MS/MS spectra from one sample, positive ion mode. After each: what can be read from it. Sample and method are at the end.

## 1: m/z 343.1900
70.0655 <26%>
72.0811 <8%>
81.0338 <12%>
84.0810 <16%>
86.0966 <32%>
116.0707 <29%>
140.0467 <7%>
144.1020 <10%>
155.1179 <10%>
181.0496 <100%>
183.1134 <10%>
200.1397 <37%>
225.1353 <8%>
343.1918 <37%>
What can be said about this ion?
By mass alone: 116.0707 C5H10NO2+, 86.0966 C5H12N+, 84.0810 C5H10N+, 72.0811 C4H10N+, 70.0655 C4H8N+. Retention time: 94 s.

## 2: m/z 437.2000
70.0654 <13%> "C4H8N+"
72.0811 <9%> "C4H10N+"
84.0809 <7%> "C5H10N+"
86.0964 <5%> "C5H12N+"
116.0706 <36%> "C5H10NO2+"
122.0599 <4%>
129.1021 <2%>
188.1278 <2%>
195.0764 <57%> "C9H11N2O3+"
223.0715 <100%> "C10H11N2O4+"
224.0751 <3%>
232.1450 <3%>
294.1440 <14%> "C14H20N3O4+"
322.1397 <16%> "C15H20N3O5+"
Best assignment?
Tentative composition C20H29N4O7+. Retention time: 94 s.

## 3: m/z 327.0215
70.0654 <11%>
84.0809 <9%>
86.0964 <4%>
116.0707 <6%>
127.0389 <5%> "C6H7O3+"
162.0120 <11%> "C7H4N3S+"
190.0069 <8%>
210.1123 <10%>
233.0128 <73%> "C9H5N4O2S+ (loss of C2H6O2S)"
234.0186 <4%>
247.0282 <4%> "C10H7N4O2S+ (loss of CH4O2S)"
261.0074 <100%>
262.0131 <6%>
309.0103 <56%> "C11H9N4O3S2+ (loss of H2O)"
What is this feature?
Tentatively Hirudonucleodisulfide b, CSc1c(C(O)CO)sc2nc3[nH]c(=O)[nH]c(=O)c3nc12 (C11H10N4O4S2, [M+H]+). Retention time: 95 s.
Structure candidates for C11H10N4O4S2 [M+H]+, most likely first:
- Hirudonucleodisulfide b, CSc1c(C(O)CO)sc2nc3[nH]c(=O)[nH]c(=O)c3nc12 (0.66)
- not listed (0.34)

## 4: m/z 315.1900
70.0654 <7%> "C4H8N+"
72.0811 <19%> "C4H10N+"
86.0965 <23%> "C5H12N+"
102.0913 <9%> "C5H12NO+"
116.0706 <20%> "C5H10NO2+"
171.1492 <10%> "C9H19N2O+"
173.1285 <11%> "C8H17N2O2+"
199.1803 <6%> "C11H23N2O+"
219.1496 <7%> "C13H19N2O+ (loss of C2H8O4)"
237.1597 <8%> "C13H21N2O2+ (loss of C2H6O3)"
261.1595 <8%> "C15H21N2O2+ (loss of 3 H2O)"
279.1699 <9%> "C15H23N2O3+ (loss of 2 H2O)"
297.1804 <11%> "C15H25N2O4+ (loss of H2O)"
315.1919 <100%> "precursor"
Which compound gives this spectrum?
Tentative composition C15H27N2O5+. Retention time: 95 s.

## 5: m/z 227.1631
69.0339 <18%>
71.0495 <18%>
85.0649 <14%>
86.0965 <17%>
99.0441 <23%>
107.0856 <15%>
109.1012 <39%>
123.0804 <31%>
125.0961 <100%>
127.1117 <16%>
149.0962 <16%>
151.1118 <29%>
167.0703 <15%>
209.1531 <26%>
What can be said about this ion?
Mass differences fit H2O to 209.1531. By mass alone: 109.1012 C8H13+, 107.0856 C8H11+. Retention time: 97 s.

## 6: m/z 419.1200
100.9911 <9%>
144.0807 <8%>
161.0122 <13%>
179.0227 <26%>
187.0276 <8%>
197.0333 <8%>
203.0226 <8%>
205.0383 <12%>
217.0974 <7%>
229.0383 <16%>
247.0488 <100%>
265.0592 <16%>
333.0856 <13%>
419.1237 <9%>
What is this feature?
Likely metal adduct ion. Retention time: 97 s.

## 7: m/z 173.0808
57.0704 <2%>
69.0339 <100%> "C4H5O+"
69.0702 <4%>
72.0447 <2%>
85.0649 <2%>
87.0442 <23%> "C4H7O2+ (loss of C4H6O2)"
90.0550 <5%>
95.0856 <5%> "C7H11+ (loss of CH2O4)"
97.0648 <2%>
126.0914 <7%>
138.0913 <2%>
139.0752 <3%>
150.0144 <2%>
156.1021 <38%>
Best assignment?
Tentative composition C8H13O4+. Retention time: 97 s.

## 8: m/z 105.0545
58.0656 <1%>
60.0814 <1%>
60.9582 <2%>
69.0338 <13%> "C4H5O+ (loss of 2 H2O)"
79.0544 <2%>
87.0442 <100%> "C4H7O2+ (loss of H2O)"
88.0474 <2%>
95.0491 <4%>
103.0544 <2%>
105.0548 <2%> "precursor"
Best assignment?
C4H9O3+; most likely C4H8O3 as [M+H]+. No structure assigned. Retention time: 97 s.

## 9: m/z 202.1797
57.0703 <14%> "C4H9+"
62.0605 <100%> "C2H8NO+"
81.0700 <15%> "C6H9+"
83.0856 <10%> "C6H11+"
93.0699 <9%> "C7H9+"
95.0855 <7%> "C7H11+"
99.0440 <8%> "C5H7O2+"
102.0913 <9%> "C5H12NO+"
123.1167 <26%> "C9H15+ (loss of C2H9NO2)"
139.0753 <22%>
166.1227 <16%>
167.0703 <10%>
184.1330 <45%>
202.1799 <39%> "precursor"
What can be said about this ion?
C11H24NO2+; most likely C11H23NO2 as [M+H]+. No structure assigned. Retention time: 98 s.
Structure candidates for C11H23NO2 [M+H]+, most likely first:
- N-(2-hydroxyethyl)nonanamide, CCCCCCCCC(=O)NCCO (0.39)
- N-(2-hydroxyethyl)-7-methyloctanamide, CC(C)CCCCCC(=O)NCCO (0.06)
- 4-Hydroxy-1-(2-hydroxyethyl)-2,2,6,6-tetramethylpiperidine, CC1(C)CC(O)CC(C)(C)N1CCO (0.04)
- not listed (0.51)

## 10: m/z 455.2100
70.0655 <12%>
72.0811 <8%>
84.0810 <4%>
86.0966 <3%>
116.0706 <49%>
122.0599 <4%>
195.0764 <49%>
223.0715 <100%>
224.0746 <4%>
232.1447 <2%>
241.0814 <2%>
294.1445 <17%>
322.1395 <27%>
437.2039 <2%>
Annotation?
By mass alone: 116.0706 C5H10NO2+, 72.0811 C4H10N+, 70.0655 C4H8N+. Retention time: 98 s.

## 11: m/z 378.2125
70.0654 <19%> "C4H8N+"
71.0858 <6%> "C5H11+"
72.0810 <6%> "C4H10N+"
74.0239 <61%> "C2H4NO2+"
84.0809 <12%> "C5H10N+"
86.0966 <10%> "C5H12N+"
99.0804 <16%> "C6H11O+"
115.1118 <42%> "C7H15O+"
116.0707 <18%> "C5H10NO2+"
120.0810 <8%> "C8H10N+"
136.0757 <7%> "C8H10NO+"
142.1227 <74%> "C8H16NO+"
181.0492 <11%> "C9H9O4+"
188.1281 <100%> "C9H18NO3+"
What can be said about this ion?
Tentative composition C17H32NO8+. This ion alone may not settle the call. Retention time: 98 s.

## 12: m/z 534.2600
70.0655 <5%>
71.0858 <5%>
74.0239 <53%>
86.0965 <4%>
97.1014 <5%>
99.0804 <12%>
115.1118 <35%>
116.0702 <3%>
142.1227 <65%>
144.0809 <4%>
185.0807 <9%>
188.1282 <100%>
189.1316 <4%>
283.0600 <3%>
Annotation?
By mass alone: 74.0239 C2H4NO2+, 71.0858 C5H11+, 70.0655 C4H8N+. Retention time: 99 s.

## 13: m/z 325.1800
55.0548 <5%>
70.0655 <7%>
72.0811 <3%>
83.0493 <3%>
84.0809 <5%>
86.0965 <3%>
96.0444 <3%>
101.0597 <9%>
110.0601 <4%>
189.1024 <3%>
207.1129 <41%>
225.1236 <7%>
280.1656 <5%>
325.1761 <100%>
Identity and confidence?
By mass alone: 86.0965 C5H12N+, 84.0809 C5H10N+, 72.0811 C4H10N+, 70.0655 C4H8N+, 55.0548 C4H7+. Retention time: 100 s.

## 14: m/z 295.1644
55.0548 <5%> "C4H7+"
72.0811 <5%> "C4H10N+"
83.0493 <3%> "C5H7O+"
84.0809 <4%> "C5H10N+"
86.0965 <9%> "C5H12N+"
96.0444 <9%> "C5H6NO+"
101.0597 <8%> "C5H9O2+"
116.0707 <4%> "C5H10NO2+"
136.0757 <42%> "C8H10NO+"
139.0753 <4%> "C8H11O2+"
150.0777 <6%> "C8H10N2O+•"
195.1127 <20%> "C10H15N2O2+"
231.1133 <6%> "C13H15N2O2+ (loss of C2H8O2)"
295.1649 <100%> "precursor"
Which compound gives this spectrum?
[M+H]+ of C15H22N2O4; probably H-Tyr-Leu-OH, CC(C)CC(NC(=O)C(N)Cc1ccc(O)cc1)C(=O)O or a near isomer. Retention time: 100 s.
Structure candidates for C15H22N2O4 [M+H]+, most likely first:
- H-Tyr-Ile-OH, CCC(C)C(NC(=O)C(N)Cc1ccc(O)cc1)C(=O)O (0.15)
- H-Tyr-Leu-OH, CC(C)CC(NC(=O)C(N)Cc1ccc(O)cc1)C(=O)O (0.09)
- not listed (0.76)

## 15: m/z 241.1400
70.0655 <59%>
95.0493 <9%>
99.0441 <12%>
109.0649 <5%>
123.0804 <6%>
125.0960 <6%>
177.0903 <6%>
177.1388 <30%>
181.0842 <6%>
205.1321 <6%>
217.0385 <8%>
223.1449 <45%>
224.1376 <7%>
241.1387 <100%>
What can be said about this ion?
Unassigned. Retention time: 101 s.

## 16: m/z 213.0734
107.0492 <13%> "C7H7O+"
123.0441 <3%> "C7H7O2+ (loss of CH7NaO3)"
127.0365 <12%> "C4H8NaO3+ (loss of C4H6O2)"
135.0441 <3%> "C8H7O2+ (loss of H7NaO3)"
135.0804 <5%>
140.0468 <12%> "C7H8O3+•"
149.0963 <2%>
153.0909 <3%>
155.0703 <16%> "C8H11O3+ (loss of H3NaO2)"
163.0391 <12%>
163.0751 <4%>
167.0704 <19%>
195.1012 <5%>
213.0735 <100%> "precursor"
What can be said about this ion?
Tentative composition C8H14NaO5+. This spectrum alone may not be enough to confirm it. Retention time: 102 s.

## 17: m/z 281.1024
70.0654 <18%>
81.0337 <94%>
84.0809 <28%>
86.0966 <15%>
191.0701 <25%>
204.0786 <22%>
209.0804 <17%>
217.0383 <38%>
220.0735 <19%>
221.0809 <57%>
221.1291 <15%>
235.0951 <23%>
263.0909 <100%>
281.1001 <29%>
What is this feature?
Mass differences fit H2O to 263.0909, C2H4O2 to 221.0809. By mass alone: 86.0966 C5H12N+, 84.0809 C5H10N+, 70.0654 C4H8N+. Retention time: 103 s.

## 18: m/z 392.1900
70.0654 <13%>
84.0809 <11%>
86.0965 <10%>
107.0492 <11%> "C7H7O+"
114.0663 <11%>
116.0707 <14%>
120.0808 <11%>
137.0598 <12%> "C8H9O2+"
149.0234 <33%> "C8H5O3+"
163.0391 <16%> "C9H7O3+"
163.0754 <41%> "C10H11O2+"
167.0703 <68%> "C9H11O3+"
195.1015 <37%> "C11H15O3+"
213.1122 <100%> "C11H17O4+"
Identity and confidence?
[M+NH4]+ of C17H26O9; a weak lead is Dihydrosyringin, COc1cc(CCCO)cc(OC)c1OC1OC(CO)C(O)C(O)C1O or something close to it. Retention time: 103 s.
Structure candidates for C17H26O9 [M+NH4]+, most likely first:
- Dihydrosyringin, COc1cc(CCCO)cc(OC)c1OC1OC(CO)C(O)C(O)C1O (0.58)
- not listed (0.42)

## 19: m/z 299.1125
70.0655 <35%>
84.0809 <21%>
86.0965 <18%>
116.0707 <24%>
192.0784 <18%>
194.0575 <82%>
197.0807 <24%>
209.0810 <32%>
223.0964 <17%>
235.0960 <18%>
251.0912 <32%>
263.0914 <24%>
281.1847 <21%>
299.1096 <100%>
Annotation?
Mass differences fit 2 H2O to 263.0914, CH2O2 + H2O to 235.0960. By mass alone: 116.0707 C5H10NO2+, 86.0965 C5H12N+, 84.0809 C5H10N+, 70.0655 C4H8N+. Retention time: 104 s.

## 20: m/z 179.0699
58.0656 <22%>
83.0493 <11%> "C5H7O+ (loss of C5H4O2)"
91.0543 <27%> "C7H7+ (loss of C3H4O3)"
105.0699 <13%> "C8H9+ (loss of C2H2O3)"
119.0491 <80%> "C8H7O+ (loss of C2H4O2)"
119.0855 <26%>
121.0647 <17%> "C8H9O+ (loss of C2H2O2)"
132.0807 <14%>
133.1011 <28%>
137.0960 <10%>
147.0440 <100%> "C9H7O2+ (loss of CH4O)"
160.0758 <43%>
161.0959 <12%>
179.0689 <22%> "precursor"
Which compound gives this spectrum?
Composition C10H11O3+; not identified further. This scan alone may not settle the call. Retention time: 104 s.

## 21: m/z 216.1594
69.0702 <14%> "C5H9+"
70.0654 <8%> "C4H8N+"
81.0700 <11%> "C6H9+"
93.0699 <9%> "C7H9+"
97.0648 <9%> "C6H9O+"
143.0703 <25%> "C7H11O3+ (loss of C4H11N)"
144.0808 <100%>
169.0739 <9%>
170.1540 <8%> "C10H20NO+ (loss of CH2O2)"
180.1383 <32%> "C11H18NO+ (loss of 2 H2O)"
181.0859 <27%>
198.1488 <64%> "C11H20NO2+ (loss of H2O)"
199.0963 <14%>
216.1595 <59%> "precursor"
Identity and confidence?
C11H22NO3+; most likely C11H21NO3 as [M+H]+. No structure assigned. Retention time: 105 s.

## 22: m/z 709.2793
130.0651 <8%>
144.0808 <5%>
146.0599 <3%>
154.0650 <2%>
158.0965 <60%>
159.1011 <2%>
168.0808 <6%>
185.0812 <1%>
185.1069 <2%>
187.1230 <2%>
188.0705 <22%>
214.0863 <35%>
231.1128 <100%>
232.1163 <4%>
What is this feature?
By mass alone: 158.0965 C11H12N+, 144.0808 C10H10N+, 130.0651 C9H8N+. Retention time: 106 s.

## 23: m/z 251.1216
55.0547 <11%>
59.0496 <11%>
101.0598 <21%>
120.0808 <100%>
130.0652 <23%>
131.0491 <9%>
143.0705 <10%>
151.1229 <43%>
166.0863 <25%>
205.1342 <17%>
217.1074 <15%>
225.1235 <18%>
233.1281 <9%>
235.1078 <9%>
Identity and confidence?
By mass alone: 151.1229 C9H15N2+, 130.0652 C9H8N+, 120.0808 C8H10N+, 59.0496 C3H7O+, 55.0547 C4H7+. Retention time: 106 s.

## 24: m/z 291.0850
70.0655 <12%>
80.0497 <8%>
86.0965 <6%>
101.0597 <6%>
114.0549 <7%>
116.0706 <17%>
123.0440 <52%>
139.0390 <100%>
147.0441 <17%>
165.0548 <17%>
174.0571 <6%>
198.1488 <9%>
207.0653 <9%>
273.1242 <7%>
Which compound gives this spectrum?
By mass alone: 116.0706 C5H10NO2+, 114.0549 C5H8NO2+, 86.0965 C5H12N+, 80.0497 C5H6N+, 70.0655 C4H8N+. Retention time: 107 s.

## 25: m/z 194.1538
59.0496 <5%> "C3H7O+"
93.0700 <3%> "C7H9+"
105.0699 <2%> "C8H9+ (loss of C4H11NO)"
107.0492 <2%> "C7H7O+ (loss of C5H13N)"
107.0855 <2%> "C8H11+ (loss of C4H9NO)"
133.1011 <3%> "C10H13+ (loss of C2H7NO)"
135.0443 <3%>
135.0804 <12%> "C9H11O+ (loss of C3H9N)"
136.0840 <2%>
138.0661 <3%>
150.1278 <19%> "C10H16N+ (loss of C2H4O)"
175.1116 <1%>
179.0338 <6%>
194.1539 <100%> "precursor"
Identity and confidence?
C12H20NO+; most likely C12H19NO as [M+H]+. No structure assigned. Retention time: 108 s.

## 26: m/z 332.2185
72.0811 <16%> "C4H10N+"
74.0603 <8%> "C3H8NO+"
84.0446 <5%> "C4H6NO+"
84.0809 <4%> "C5H10N+"
86.0966 <10%> "C5H12N+"
101.0710 <15%> "C4H9N2O+"
128.1069 <6%> "C7H14NO+"
129.1022 <6%> "C6H13N2O+"
137.0597 <54%> "C8H9O2+"
167.0704 <62%> "C9H11O3+"
173.1286 <100%> "C8H17N2O2+"
187.1441 <16%> "C9H19N2O2+"
201.1233 <25%> "C9H17N2O3+"
288.0987 <5%>
Best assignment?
C15H30N3O5+; most likely C15H29N3O5 as [M+H]+. No structure assigned. Retention time: 108 s.
Structure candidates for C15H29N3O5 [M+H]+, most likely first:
- Thr-Val-Leu, CC(C)CC(NC(=O)C(NC(=O)C(N)C(C)O)C(C)C)C(=O)O (0.16)
- Thr-Val-Ile, CCC(C)C(NC(=O)C(NC(=O)C(N)C(C)O)C(C)C)C(=O)O (0.09)
- not listed (0.75)

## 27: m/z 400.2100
60.0812 <4%> "C3H10N+"
70.0655 <7%> "C4H8N+"
84.0809 <5%> "C5H10N+"
86.0965 <20%> "C5H12N+"
104.1070 <100%> "C5H14NO+"
110.0714 <3%>
116.0706 <4%> "C5H10NO2+"
124.9999 <6%> "C2H6O4P+"
167.0702 <5%> "C9H11O3+"
168.0739 <3%>
184.0734 <97%> "C5H15NO4P+"
217.1439 <5%> "C11H21O4+"
382.1981 <7%> "C16H33NO7P+ (loss of H2O)"
400.2085 <24%> "precursor"
What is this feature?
A weak lead: LPC 8:0;O, C16H34NO8P, [M+H]+. Retention time: 109 s.

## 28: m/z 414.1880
60.0812 <5%> "C3H10N+"
70.0655 <5%> "C4H8N+"
72.0811 <3%>
83.0856 <2%>
84.0810 <4%>
86.0966 <20%> "C5H12N+"
104.1070 <95%> "C5H14NO+"
116.0706 <3%>
124.9998 <5%> "C2H6O4P+"
184.0734 <100%> "C5H15NO4P+"
185.0779 <2%>
231.1236 <3%>
396.1784 <5%> "C16H31NO8P+ (loss of H2O)"
414.1892 <18%> "precursor"
Annotation?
A weak lead: LPC 8:1;O2, C16H32NO9P, [M+H]+. Retention time: 109 s.

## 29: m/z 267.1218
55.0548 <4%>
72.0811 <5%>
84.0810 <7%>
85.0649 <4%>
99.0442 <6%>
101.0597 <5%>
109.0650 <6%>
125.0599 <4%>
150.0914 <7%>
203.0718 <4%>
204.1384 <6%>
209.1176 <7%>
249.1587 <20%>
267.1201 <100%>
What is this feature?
By mass alone: 84.0810 C5H10N+, 72.0811 C4H10N+, 55.0548 C4H7+. Retention time: 110 s.

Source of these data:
Sample origin: Homo sapiens
MS platform: Q Exactive
Study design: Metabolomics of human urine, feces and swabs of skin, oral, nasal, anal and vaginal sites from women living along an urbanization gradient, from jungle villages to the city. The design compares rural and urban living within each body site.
Material: feces
Method: C18 positive ESI, Q Exactive
Extract: ethanol-water (9:1)
Clinical group: healthy
Dataset: Amerindians UrbanizationGradient
MassIVE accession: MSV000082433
